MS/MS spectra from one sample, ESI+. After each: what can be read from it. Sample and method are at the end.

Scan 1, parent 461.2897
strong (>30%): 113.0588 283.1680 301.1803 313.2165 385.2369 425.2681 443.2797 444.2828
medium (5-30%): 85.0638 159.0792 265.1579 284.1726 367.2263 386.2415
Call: Ion C27H41O6+, likely [M+H]+ of C27H40O6; structure open. Likely class: Steroids and steroid derivatives. Estimated probability 0.72. Elutes at 3.9 min.
Assigned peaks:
- 85.0638: C5H9O+
- 113.0588: C6H9O2+
- 159.0792: C11H11O+
- 283.1680: C19H23O2+ loss of C8H18O4
- 367.2263: C24H31O3+ loss of C3H10O3
- 385.2369: C24H33O4+ loss of C3H8O2
- 425.2681: C27H37O4+ loss of 2 H2O

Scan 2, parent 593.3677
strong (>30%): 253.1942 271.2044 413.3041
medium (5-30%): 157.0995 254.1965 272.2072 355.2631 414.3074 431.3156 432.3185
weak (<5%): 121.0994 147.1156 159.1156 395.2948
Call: [M+H]+ of C33H52O9; a weak lead is CC1C2C(CC3C4CC=C5CC(O)CCC5(C)C4CCC32C)OC12CCC(C)(COC1OC(CO)C(O)C(O)C1O)O2 or something close to it. Estimated probability 0.50. Elutes at 4.2 min.
Assigned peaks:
- 121.0994: C9H13+
- 157.0995: C12H13+
- 253.1942: C19H25+
- 271.2044: C19H27O+
- 395.2948: C20H43O7+ loss of C13H10O2
- 413.3041: C27H41O3+ loss of C6H12O6

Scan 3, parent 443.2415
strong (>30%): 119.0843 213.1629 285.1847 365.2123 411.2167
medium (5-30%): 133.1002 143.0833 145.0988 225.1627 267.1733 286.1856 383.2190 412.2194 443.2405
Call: Ion formula probably C26H35O6+. Elutes at 4.3 min.

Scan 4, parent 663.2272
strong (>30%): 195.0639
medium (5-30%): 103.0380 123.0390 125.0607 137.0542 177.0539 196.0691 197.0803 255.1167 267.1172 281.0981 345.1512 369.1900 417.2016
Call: Ion formula probably C32H39O15+. Estimated probability 0.81. Elutes at 4.3 min.
Possible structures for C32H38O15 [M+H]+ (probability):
- CC1Cc2cc(O)cc(O)c2C(=O)OC(C)CC(=O)OCC(O)CC(=O)OC(C)Cc2cc(O)cc(O)c2C(=O)OC(C)CC(=O)O1: 17%
- CC1Cc2cc(O)cc(O)c2C(=O)OC(C)CC(=O)OC(C)Cc2cc(O)cc(O)c2C(=O)OC(C)CC(=O)OC(CO)CC(=O)O1: 11%
- something else: 72%
Assigned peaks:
- 103.0380: C4H7O3+
- 177.0539: C10H9O3+
- 195.0639: C10H11O4+
- 197.0803: C10H13O4+
- 281.0981: C14H17O6+
- 345.1512: C16H25O8+
- 369.1900: C19H29O7+
- 417.2016: C27H29O4+

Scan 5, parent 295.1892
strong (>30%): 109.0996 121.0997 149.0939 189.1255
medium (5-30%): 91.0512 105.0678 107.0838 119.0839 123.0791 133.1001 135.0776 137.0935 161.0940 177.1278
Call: Ion C17H27O4+, likely [M+H]+ of C17H26O4; structure open. Estimated probability 0.84. Elutes at 4.4 min.
Assigned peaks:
- 107.0838: C8H11+ loss of C9H16O4
- 109.0996: C8H13+ loss of C9H14O4
- 119.0839: C9H11+ loss of C8H16O4
- 121.0997: C9H13+ loss of C8H14O4
- 123.0791: C8H11O+ loss of C9H16O3
- 133.1001: C10H13+ loss of C7H14O4
- 149.0939: C10H13O+ loss of C7H14O3
- 161.0940: C11H13O+ loss of C6H14O3
- 189.1255: C13H17O+ loss of C4H10O3

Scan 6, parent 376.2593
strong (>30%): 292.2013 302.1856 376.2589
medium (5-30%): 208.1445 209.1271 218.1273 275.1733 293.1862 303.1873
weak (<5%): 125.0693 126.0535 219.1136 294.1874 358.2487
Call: Likely CC(C)(C)C(=O)Nc1cc(NC(=O)C(C)(C)C)cc(NC(=O)C(C)(C)C)c1 (C21H33N3O3, [M+H]+). Estimated probability 0.71. Elutes at 4.4 min.
Possible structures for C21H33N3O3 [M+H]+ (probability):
- CC(C)(C)C(=O)Nc1cc(NC(=O)C(C)(C)C)cc(NC(=O)C(C)(C)C)c1: 71%
- something else: 29%
Assigned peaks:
- 125.0693: C6H9N2O+
- 126.0535: C6H8NO2+
- 208.1445: C13H20O2+•
- 209.1271: C11H17N2O2+ loss of C10H17NO
- 218.1273: C12H16N3O+ loss of C9H18O2
- 275.1733: C16H23N2O2+ loss of C5H11NO
- 376.2589: precursor

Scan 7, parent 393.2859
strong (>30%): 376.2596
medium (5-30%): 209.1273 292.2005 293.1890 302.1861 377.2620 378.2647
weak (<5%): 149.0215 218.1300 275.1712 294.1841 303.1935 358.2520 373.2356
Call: Ion formula C21H37N4O3+; adduct and structure open. Elutes at 4.4 min.

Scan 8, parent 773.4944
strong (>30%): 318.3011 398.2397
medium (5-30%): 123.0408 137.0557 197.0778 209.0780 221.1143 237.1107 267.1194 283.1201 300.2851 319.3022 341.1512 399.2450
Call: Tentatively CC(C)(C)C(=O)Nc1cc(NC(=O)C(C)(C)C)cc(NC(=O)C(C)(C)C)c1 (C21H33N3O3, [2M+Na]+). Likely class: Benzene and substituted derivatives. Another ion of the same compound would help confirm this. Estimated probability 0.57. Elutes at 4.4 min.
Assigned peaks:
- 318.3011: C21H38N2+•

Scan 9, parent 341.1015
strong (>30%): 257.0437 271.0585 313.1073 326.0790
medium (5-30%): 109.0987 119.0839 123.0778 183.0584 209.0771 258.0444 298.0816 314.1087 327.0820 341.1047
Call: Ion formula C19H17O6+; adduct and structure open. Another ion of the same compound would help confirm this. Elutes at 4.6 min.

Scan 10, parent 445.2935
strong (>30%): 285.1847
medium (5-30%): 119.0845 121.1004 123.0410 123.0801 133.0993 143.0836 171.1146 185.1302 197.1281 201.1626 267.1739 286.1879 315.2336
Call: Ion formula probably C27H41O5+. A better scan would help confirm this. Elutes at 4.7 min.

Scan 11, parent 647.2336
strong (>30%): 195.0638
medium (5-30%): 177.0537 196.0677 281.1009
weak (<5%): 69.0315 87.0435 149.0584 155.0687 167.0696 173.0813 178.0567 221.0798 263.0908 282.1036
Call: Ion formula probably C32H39O14+. Estimated probability 0.65. Elutes at 4.8 min.
Possible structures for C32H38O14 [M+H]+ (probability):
- CC1CC(=O)OC(C)Cc2cc(O)cc(O)c2C(=O)OC(C)CC(=O)OC(C)Cc2cc(O)cc(O)c2C(=O)OC(C)CC(=O)O1: 35%
- Obuticin, CC1CC(=O)OC(C)Cc2cc(O)cc(O)c2C(=O)OC(C)Cc2cc(O)cc(O)c2C(=O)OC(C)CC(=O)OC(C)CC(=O)O1: 16%
- something else: 49%
Assigned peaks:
- 149.0584: C9H9O2+
- 177.0537: C10H9O3+
- 195.0638: C10H11O4+
- 281.1009: C14H17O6+

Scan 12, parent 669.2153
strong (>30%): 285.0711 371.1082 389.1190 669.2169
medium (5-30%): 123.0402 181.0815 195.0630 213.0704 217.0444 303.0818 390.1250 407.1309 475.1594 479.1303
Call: Candidate ion formulas, none certain: C32H38NaO14+ (97% of fragment height). Elutes at 4.8 min.

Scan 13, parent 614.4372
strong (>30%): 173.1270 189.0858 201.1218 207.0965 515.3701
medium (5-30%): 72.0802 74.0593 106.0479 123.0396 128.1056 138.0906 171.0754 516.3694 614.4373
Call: Candidate ion formulas, none certain: C32H60N3O8+ (90% of fragment height). Assuming C32H60N3O8+: fragments: 207.0965 C7H15N2O5+, 201.1218 C9H17N2O3+, 189.0858 C7H13N2O4+, 173.1270 C8H17N2O2+, 171.0754 C7H11N2O3+, 138.0906 C8H12NO+, 128.1056 C7H14NO+, 74.0593 C3H8NO+, 72.0802 C4H10N+. Elutes at 4.8 min.

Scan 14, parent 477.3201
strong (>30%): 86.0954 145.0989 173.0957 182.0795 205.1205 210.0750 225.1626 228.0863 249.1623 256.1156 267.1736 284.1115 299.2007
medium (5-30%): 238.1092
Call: Fragments with one fitting formula: 86.0954 C5H12N+. Commonly read as 86.0954 (leucine or isoleucine immonium), though other structures fit. Elutes at 4.9 min.

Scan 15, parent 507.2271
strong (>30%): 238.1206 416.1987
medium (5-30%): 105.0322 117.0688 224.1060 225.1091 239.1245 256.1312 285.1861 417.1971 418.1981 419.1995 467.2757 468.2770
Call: Tentatively Asperphenamate, O=C(NC(COC(=O)C(Cc1ccccc1)NC(=O)c1ccccc1)Cc1ccccc1)c1ccccc1 (C32H30N2O4, [M+H]+). Estimated probability 0.58. Elutes at 5.0 min.
Possible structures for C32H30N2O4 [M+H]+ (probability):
- Asperphenamate, O=C(NC(COC(=O)C(Cc1ccccc1)NC(=O)c1ccccc1)Cc1ccccc1)c1ccccc1: 58%
- Aurantiamide benzoate, O=C(NC(Cc1ccccc1)C(=O)NC(COC(=O)c1ccccc1)Cc1ccccc1)c1ccccc1: 8%
- something else: 34%
Assigned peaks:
- 105.0322: C7H5O+
- 117.0688: C9H9+
- 224.1060: C15H14NO+
- 238.1206: C16H16NO+
- 256.1312: C16H18NO2+
- 416.1987: C30H26NO+ loss of C2H5NO3
- 418.1981: C26H28NO4+ loss of C6H3N
- 419.1995: C30H27O2+ loss of C2H4N2O2

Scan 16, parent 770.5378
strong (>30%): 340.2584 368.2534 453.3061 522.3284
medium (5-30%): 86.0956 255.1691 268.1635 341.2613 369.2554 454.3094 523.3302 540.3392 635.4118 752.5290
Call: [M+H]+ of C38H71N7O9; a weak lead is CCCCCCCC(=O)NCC(=O)NC(C)C(=O)NC(CC(C)C)C(=O)NC(C)(C)C(=O)NC(CO)C(=O)NC(C(=O)NC(CO)CC(C)C)C(C)CC or something close to it. Estimated probability 0.52. Elutes at 5.0 min.
Possible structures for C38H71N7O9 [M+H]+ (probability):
- CCCCCCCC(=O)NCC(=O)NC(C)C(=O)NC(CC(C)C)C(=O)NC(C)(C)C(=O)NC(CO)C(=O)NC(C(=O)NC(CO)CC(C)C)C(C)CC: 23%
- something else: 77%
Assigned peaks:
- 86.0956: C5H12N+
- 255.1691: C13H23N2O3+
- 268.1635: C13H22N3O3+
- 453.3061: C23H41N4O5+
- 522.3284: C28H46N2O7+•
- 540.3392: C28H48N2O8+•

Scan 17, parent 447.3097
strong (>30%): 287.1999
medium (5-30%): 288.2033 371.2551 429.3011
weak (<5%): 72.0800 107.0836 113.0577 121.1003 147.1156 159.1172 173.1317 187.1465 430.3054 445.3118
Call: Ion C27H43O5+, likely [M+H]+ of C27H42O5; structure open. Likely class: Steroids and steroid derivatives. Estimated probability 0.79. Elutes at 5.1 min.
Assigned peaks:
- 113.0577: C6H9O2+
- 287.1999: C19H27O2+ loss of C8H16O3
- 371.2551: C24H35O3+ loss of C3H8O2

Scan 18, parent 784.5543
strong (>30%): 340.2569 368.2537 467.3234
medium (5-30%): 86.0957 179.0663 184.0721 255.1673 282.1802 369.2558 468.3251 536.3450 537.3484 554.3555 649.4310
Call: [M+H]+ of C39H73N7O9; a weak lead is CCCCCCCC(=O)NCC(=O)NC(C)C(=O)NC(CC(C)C)C(=O)NC(C)(CC)C(=O)NC(CO)C(=O)NC(C(=O)NC(CO)CC(C)C)C(C)CC or something close to it. Estimated probability 0.52. Elutes at 5.1 min.
Possible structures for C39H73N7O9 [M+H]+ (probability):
- CCCCCCCC(=O)NCC(=O)NC(C)C(=O)NC(CC(C)C)C(=O)NC(C)(CC)C(=O)NC(CO)C(=O)NC(C(=O)NC(CO)CC(C)C)C(C)CC: 26%
- something else: 74%
Assigned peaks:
- 86.0957: C5H12N+
- 179.0663: C6H7N6O+
- 255.1673: C13H23N2O3+
- 340.2569: C18H34N3O3+
- 467.3234: C26H45NO6+•
- 649.4310: C29H59N7O9+•

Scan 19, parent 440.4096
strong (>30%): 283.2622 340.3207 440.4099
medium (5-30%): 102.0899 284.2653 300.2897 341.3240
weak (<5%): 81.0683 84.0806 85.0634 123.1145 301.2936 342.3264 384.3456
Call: Ion C27H54NO3+, likely [M+H]+ of C27H53NO3; structure open. Elutes at 5.2 min.

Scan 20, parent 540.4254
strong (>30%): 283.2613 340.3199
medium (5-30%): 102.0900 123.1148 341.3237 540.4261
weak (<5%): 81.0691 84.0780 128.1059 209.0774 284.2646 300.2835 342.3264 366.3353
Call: Ion C31H58NO6+, likely [M+H]+ of C31H57NO6; structure open. Estimated probability 0.81. Elutes at 5.3 min.
Possible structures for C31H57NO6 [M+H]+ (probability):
- CCCCCCCCCCCCCCCC(=O)OCCN1C(C)(C)CC(OC(=O)CCC(=O)O)CC1(C)C (in silico): 23%
- something else: 77%
Assigned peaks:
- 102.0900: C5H12NO+
- 123.1148: C9H15+
- 283.2613: C18H35O2+
- 340.3199: C21H42NO2+
- 366.3353: C23H44NO2+ loss of C8H14O4
- 540.4261: precursor

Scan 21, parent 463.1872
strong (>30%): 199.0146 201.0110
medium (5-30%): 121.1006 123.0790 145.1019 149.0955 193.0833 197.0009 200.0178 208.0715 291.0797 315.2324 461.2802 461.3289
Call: Fragments with one fitting formula: 149.0955 C10H13O+, 121.1006 C9H13+. Elutes at 5.3 min.

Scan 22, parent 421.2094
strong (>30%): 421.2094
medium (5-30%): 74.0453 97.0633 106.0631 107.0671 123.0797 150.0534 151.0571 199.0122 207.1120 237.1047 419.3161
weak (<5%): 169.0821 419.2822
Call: Ion formula probably C23H30N2NaO4+. Estimated probability 0.55. Elutes at 5.4 min.
Assigned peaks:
- 97.0633: C6H9O+
- 123.0797: C8H11O+
- 150.0534: C8H8NO2+
- 169.0821: C7H14NaO3+
- 421.2094: precursor

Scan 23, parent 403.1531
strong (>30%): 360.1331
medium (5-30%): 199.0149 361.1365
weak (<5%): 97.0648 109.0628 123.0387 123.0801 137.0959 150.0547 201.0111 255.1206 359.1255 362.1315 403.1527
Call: Ion formula probably C23H24NaO5+. Another ion of the same compound would help confirm this. Elutes at 5.4 min.

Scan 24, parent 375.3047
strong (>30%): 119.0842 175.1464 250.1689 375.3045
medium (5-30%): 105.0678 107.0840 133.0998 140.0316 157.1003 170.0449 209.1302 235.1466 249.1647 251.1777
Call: Candidate ion formulas, none certain: C28H39+ (64% of fragment height). Assuming C28H39+: fragments: 251.1777 C19H23+, 235.1466 C18H19+, 209.1302 C16H17+, 175.1464 C13H19+, 157.1003 C12H13+, 133.0998 C10H13+, 119.0842 C9H11+, 107.0840 C8H11+. Elutes at 5.4 min.

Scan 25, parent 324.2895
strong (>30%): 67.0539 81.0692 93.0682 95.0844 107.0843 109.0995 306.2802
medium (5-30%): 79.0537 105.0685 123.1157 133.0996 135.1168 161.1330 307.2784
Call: Ion formula C20H38NO2+; adduct and structure open. Estimated probability 1.00. Elutes at 5.5 min.
Assigned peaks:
- 67.0539: C5H7+
- 79.0537: C6H7+
- 81.0692: C6H9+
- 93.0682: C7H9+
- 95.0844: C7H11+
- 105.0685: C8H9+
- 107.0843: C8H11+
- 109.0995: C8H13+
- 123.1157: C9H15+
- 133.0996: C10H13+ loss of C10H25NO2
- 135.1168: C10H15+ loss of C10H23NO2

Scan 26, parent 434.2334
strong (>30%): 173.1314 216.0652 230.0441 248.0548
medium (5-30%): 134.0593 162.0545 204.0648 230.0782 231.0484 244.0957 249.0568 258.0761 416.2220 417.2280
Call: Ion C27H32NO4+, likely [M+H]+ of C27H31NO4; structure open. Estimated probability 0.88. Elutes at 5.5 min.
Possible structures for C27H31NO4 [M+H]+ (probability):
- Ilicicolin H, CC=CC1C(C(=O)c2c(O)ncc(-c3ccc(O)cc3)c2O)C=C(C)C2CCC(C)CC21: 50%
- CC1CCC2C(C=CC(C)C2(C)C=CC(=O)c2c(O)c(-c3ccc(O)cc3)c[nH]c2=O)C1: 8%
- something else: 42%
Assigned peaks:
- 134.0593: C8H8NO+
- 162.0545: C9H8NO2+
- 173.1314: C13H17+
- 204.0648: C11H10NO3+
- 216.0652: C12H10NO3+
- 230.0441: C12H8NO4+
- 230.0782: C13H12NO3+
- 244.0957: C14H14NO3+ loss of C13H18O

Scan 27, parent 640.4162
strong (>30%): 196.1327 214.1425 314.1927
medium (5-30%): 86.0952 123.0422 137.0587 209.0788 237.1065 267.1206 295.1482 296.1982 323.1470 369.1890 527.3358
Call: Likely Enniatin B, CC(C)C1OC(=O)C(C(C)C)N(C)C(=O)C(C(C)C)OC(=O)C(C(C)C)N(C)C(=O)C(C(C)C)OC(=O)C(C(C)C)N(C)C1=O (C33H57N3O9, [M+H]+). Estimated probability 0.78. Elutes at 5.6 min.
Possible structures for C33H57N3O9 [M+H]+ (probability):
- Enniatin B, CC(C)C1OC(=O)C(C(C)C)N(C)C(=O)C(C(C)C)OC(=O)C(C(C)C)N(C)C(=O)C(C(C)C)OC(=O)C(C(C)C)N(C)C1=O: 78%
- CCCC1OC(=O)C(C(C)C)N(C)C(=O)C(CCC)OC(=O)C(C(C)C)N(C)C(=O)C(CCC)OC(=O)C(C(C)C)N(C)C1=O: 4%
- something else: 18%
Assigned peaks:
- 86.0952: C5H12N+
- 137.0587: C8H9O2+
- 196.1327: C11H18NO2+
- 209.0788: C11H13O4+
- 214.1425: C11H20NO3+
- 237.1065: C8H17N2O6+
- 267.1206: C14H19O5+
- 295.1482: C11H23N2O7+
- 296.1982: C20H26NO+
- 314.1927: C16H28NO5+
- 323.1470: C17H23O6+
- 369.1890: C19H29O7+
- 527.3358: C32H47O6+ loss of CH11N3O3

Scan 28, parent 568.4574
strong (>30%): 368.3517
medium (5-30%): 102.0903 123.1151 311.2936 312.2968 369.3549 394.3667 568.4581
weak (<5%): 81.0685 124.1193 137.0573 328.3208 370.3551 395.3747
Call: Ion C33H62NO6+, likely [M+H]+ of C33H61NO6; structure open. Estimated probability 0.85. Elutes at 5.6 min.
Possible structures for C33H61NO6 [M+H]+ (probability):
- CCCCCCCCCCCCCCCCCC(=O)OCCN1C(C)(C)CC(OC(=O)CCC(=O)O)CC1(C)C (in silico): 21%
- something else: 79%
Assigned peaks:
- 102.0903: C5H12NO+
- 123.1151: C9H15+
- 311.2936: C20H39O2+
- 368.3517: C23H46NO2+
- 394.3667: C25H48NO2+ loss of C8H14O4
- 568.4581: precursor

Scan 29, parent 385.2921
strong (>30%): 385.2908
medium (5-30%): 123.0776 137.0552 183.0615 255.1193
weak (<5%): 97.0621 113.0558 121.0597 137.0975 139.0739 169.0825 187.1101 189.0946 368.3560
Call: Unknown. Elutes at 5.6 min.

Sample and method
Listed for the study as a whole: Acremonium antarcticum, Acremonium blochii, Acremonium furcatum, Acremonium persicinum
Acquired on: impact HD
Study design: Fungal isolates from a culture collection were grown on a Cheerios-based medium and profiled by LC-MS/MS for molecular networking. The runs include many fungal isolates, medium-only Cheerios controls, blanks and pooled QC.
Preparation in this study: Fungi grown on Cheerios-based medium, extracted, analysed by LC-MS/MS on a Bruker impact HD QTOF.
This injection: medium: Cheerios-based medium; method: LC-MS/MS, Bruker impact HD
Project: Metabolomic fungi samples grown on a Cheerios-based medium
